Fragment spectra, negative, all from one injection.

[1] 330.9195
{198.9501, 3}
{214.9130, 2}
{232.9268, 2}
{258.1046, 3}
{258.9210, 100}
Likely metal adduct ion. Confidence 0.61. Eluted at 2.7 min. Energy setting: 30.

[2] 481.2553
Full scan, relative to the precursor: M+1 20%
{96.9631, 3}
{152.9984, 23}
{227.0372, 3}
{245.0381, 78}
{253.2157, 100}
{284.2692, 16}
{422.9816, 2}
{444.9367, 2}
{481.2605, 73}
Tentatively the lipid LPG 16:1 (C22H43O9P, [M-H]-). Confidence 0.83. Eluted at 2.7 min. Energy setting: 30.
Assigned peaks: m/z 481.2605 C22H42O9P- precursor; m/z 253.2157 C16H29O2-

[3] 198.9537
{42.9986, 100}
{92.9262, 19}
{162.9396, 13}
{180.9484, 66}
Likely inorganic or metal-containing ion. A better scan would help confirm this. Confidence 0.78. Eluted at 2.7 min. Energy setting: 30.

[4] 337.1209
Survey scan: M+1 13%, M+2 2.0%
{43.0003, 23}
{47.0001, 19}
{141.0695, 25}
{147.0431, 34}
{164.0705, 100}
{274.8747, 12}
[M-H]- of C16H22N2O4S; a weak lead is N-acetyl-methionyl-phenylalanine, CSCCC(NC(C)=O)C(=O)NC(Cc1ccccc1)C(=O)O or something close to it. Likely class: Carboxylic acids and derivatives. Confidence 0.59. Eluted at 2.7 min. Energy setting: 30.
Assigned peaks: m/z 164.0705 C9H10NO2-
Possible structures for C16H22N2O4S [M-H]- (probability): 0.59 N-acetyl-methionyl-phenylalanine, CSCCC(NC(C)=O)C(=O)NC(Cc1ccccc1)C(=O)O; 0.41 none of these

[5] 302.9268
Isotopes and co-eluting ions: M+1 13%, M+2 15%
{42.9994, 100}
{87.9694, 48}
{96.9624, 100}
Likely inorganic or metal-containing ion. Confidence 0.80. Eluted at 2.7 min. Energy setting: 30.

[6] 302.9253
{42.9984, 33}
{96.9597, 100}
Likely inorganic or metal-containing ion. A better scan would help confirm this. Confidence 0.78. The spectrum may be mixed. Eluted at 2.7 min. Energy setting: 30.

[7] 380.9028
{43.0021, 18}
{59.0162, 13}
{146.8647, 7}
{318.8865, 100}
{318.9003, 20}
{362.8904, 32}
Likely inorganic or metal-containing ion. Confidence 0.80. Eluted at 2.7 min. Energy setting: 30.

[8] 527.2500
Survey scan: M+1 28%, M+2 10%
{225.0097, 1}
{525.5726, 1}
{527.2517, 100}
Ion formula probably C23H43O11S-. A better scan would help confirm this. Eluted at 2.7 min. Energy setting: 30.

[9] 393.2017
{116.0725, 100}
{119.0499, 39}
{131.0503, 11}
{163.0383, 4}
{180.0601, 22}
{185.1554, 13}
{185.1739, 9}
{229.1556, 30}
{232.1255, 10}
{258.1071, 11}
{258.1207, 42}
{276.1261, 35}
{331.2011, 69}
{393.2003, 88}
Ion C20H29N2O6-, likely [M-H]- of C20H30N2O6; structure open. A better scan would help confirm this. Confidence 0.74. Eluted at 2.7 min. Energy setting: 30.
Assigned peaks: m/z 393.2003 C20H29N2O6- precursor; m/z 331.2011 C19H27N2O3- loss of CH2O3; m/z 276.1261 C18H16N2O-•; m/z 258.1207 C11H18N2O5-•; m/z 229.1556 C11H21N2O3-; m/z 185.1554 C11H21O2-; m/z 131.0503 C9H7O-; m/z 119.0499 C8H7O-; m/z 116.0725 C5H10NO2-

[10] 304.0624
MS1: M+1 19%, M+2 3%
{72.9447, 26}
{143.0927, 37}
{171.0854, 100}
Likely inorganic or metal-containing ion. A better scan would help confirm this. Confidence 0.78. Eluted at 2.7 min. Energy setting: 30.

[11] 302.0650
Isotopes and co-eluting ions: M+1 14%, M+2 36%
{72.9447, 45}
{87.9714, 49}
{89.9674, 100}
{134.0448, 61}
Ion formula probably C10H13ClN5O4-. Much of the strong signal is not assigned to this ion. Eluted at 2.7 min. Energy setting: 30.

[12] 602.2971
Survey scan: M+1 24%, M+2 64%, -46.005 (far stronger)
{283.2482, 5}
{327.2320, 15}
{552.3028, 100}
Ion formula probably C30H50ClNO7P-. A better scan would help confirm this. Eluted at 2.7 min. Energy setting: 30.

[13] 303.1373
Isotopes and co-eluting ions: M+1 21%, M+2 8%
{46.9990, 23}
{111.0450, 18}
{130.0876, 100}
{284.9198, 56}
Ion formula probably C13H23N2O4S-. Confidence 0.51. Eluted at 2.8 min. Energy setting: 30.
Assigned peaks: m/z 130.0876 C6H12NO2-; m/z 111.0450 C6H7O2-
Possible structures for C13H24N2O4S [M-H]- (probability): 0.37 6-(5-carboxypentylcarbamothioylamino)hexanoic acid, O=C(O)CCCCCNC(=S)NCCCCCC(=O)O; 0.63 none of these

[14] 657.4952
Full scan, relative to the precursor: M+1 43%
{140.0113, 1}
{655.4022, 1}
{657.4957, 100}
Tentatively the lipid PE-Cer 34:2;O2 (C36H71N2O6P, [M-H]-). Confidence 0.63. Eluted at 2.8 min. Energy setting: 30.
Assigned peaks: m/z 657.4957 C36H70N2O6P- precursor; m/z 140.0113 C2H7NO4P-

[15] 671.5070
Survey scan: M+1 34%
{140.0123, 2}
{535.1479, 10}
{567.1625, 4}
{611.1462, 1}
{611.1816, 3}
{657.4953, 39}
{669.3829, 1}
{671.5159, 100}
Ion C37H72N2O6P-, likely [M-H]- of C37H73N2O6P; structure open. A better scan would help confirm this. Confidence 0.72. Eluted at 2.8 min. Energy setting: 30.
Assigned peaks: m/z 671.5159 C37H72N2O6P- precursor; m/z 657.4953 C36H70N2O6P- loss of CH2; m/z 140.0123 C2H7NO4P-

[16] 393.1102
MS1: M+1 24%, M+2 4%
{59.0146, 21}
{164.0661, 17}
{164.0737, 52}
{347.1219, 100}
Ion formula probably C21H17N2O6-. A better scan would help confirm this. Much of the strong signal is not assigned to this ion. Eluted at 2.8 min. Energy setting: 30.

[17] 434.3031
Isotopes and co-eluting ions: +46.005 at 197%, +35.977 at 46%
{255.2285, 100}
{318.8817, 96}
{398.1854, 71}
Ion formula probably C22H45NO5P-. Much of the strong signal is not assigned to this ion. Eluted at 2.8 min. Energy setting: 30.

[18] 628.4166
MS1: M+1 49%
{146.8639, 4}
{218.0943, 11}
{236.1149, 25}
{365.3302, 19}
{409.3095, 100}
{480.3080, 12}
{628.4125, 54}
Candidate ion formulas, none certain: C30H63NO10P- (93% of fragment height). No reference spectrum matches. Eluted at 2.8 min. Energy setting: 30.

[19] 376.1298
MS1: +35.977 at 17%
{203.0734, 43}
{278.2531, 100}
Ion formula probably C21H18N3O4-. A better scan would help confirm this. Much of the strong signal is not assigned to this ion. Eluted at 2.8 min. Energy setting: 30.

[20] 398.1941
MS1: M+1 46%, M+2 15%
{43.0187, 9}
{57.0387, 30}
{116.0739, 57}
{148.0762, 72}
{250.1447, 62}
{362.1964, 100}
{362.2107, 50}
Small ions: 43.0187 C2H3O-. Candidate ion formulas, none certain: C23H28NO5- (59% of fragment height). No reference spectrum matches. Eluted at 2.8 min. Energy setting: 30.

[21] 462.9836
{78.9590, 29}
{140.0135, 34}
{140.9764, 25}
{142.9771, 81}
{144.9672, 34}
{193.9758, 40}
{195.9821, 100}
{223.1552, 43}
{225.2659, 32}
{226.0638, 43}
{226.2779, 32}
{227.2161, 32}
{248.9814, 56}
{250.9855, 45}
Likely inorganic or metal-containing ion. A better scan would help confirm this. Confidence 0.76. The spectrum may be mixed. Eluted at 2.8 min. Energy setting: 30.

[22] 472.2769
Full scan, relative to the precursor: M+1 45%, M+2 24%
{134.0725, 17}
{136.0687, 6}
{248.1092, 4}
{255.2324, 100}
Ion formula probably C22H44NNaO6P-. Another ion of the same compound would help confirm this. Confidence 0.55. Eluted at 2.8 min. Energy setting: 30.
Assigned peaks: m/z 255.2324 C16H31O2-; m/z 134.0725 C9H10O-•

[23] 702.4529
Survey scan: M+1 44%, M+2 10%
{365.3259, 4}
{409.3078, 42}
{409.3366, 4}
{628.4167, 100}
Ion formula probably C40H64NO9-. A better scan would help confirm this. Confidence 0.70. Eluted at 2.8 min. Energy setting: 30.
Assigned peaks: m/z 628.4167 C37H58NO7- loss of C3H6O2; m/z 409.3078 C28H41O2-
Possible structures for C38H61NO7 [M+CH3COO]- (probability): 0.30 CCC=CCC=CCC=CCC=CCC=CCC=CCC=CCCCCCC(=O)OCC(O)COC(OCC[N+](C)(C)C)C(=O)[O-]; 0.70 none of these

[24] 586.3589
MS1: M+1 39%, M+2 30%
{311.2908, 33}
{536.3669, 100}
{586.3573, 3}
Ion formula probably C28H58ClNO7P-. A better scan would help confirm this. Eluted at 2.8 min. Energy setting: 30.

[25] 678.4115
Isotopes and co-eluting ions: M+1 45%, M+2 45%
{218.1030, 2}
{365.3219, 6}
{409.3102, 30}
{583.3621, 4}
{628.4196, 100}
[M+Cl]- of C38H61NO7; a weak lead is CCC=CCC=CCC=CCC=CCC=CCC=CCC=CCCCCCC(=O)OCC(O)COC(OCC[N+](C)(C)C)C(=O)[O-] or something close to it. Confidence 0.66. Eluted at 2.8 min. Energy setting: 30.
Assigned peaks: m/z 628.4196 C37H58NO7- loss of CH3Cl; m/z 365.3219 C27H41-

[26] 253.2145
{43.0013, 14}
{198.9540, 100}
Ion formula probably C16H29O2-. May be an in-source fragment. Much of the strong signal is not assigned to this ion. The spectrum may be mixed. Eluted at 2.9 min. Energy setting: 30.

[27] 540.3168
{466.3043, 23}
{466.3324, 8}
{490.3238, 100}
Ion formula probably C26H52ClNO6P-. Another ion of the same compound would help confirm this. The spectrum may be mixed. Eluted at 2.9 min. Energy setting: 30.

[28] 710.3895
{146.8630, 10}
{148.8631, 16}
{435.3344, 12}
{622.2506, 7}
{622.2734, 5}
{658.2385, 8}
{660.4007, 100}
Candidate ion formulas, none certain: C33H61NO13P- (55% of fragment height). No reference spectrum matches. The spectrum may be mixed. Eluted at 2.9 min. Energy setting: 30.

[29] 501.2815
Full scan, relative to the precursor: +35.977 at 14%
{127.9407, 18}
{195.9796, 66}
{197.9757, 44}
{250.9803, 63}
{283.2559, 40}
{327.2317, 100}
Ion formula probably C29H41O7-. A better scan would help confirm this. Much of the strong signal is not assigned to this ion. Eluted at 2.9 min. Energy setting: 30.

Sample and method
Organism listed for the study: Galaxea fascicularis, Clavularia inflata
Mass spectrometer: ABI Sciex 6600 TripleTOF
Time: 72 h
Material: whole coral holobiont
Treatment: control (27 °C)
Method: HILIC, negative mode
This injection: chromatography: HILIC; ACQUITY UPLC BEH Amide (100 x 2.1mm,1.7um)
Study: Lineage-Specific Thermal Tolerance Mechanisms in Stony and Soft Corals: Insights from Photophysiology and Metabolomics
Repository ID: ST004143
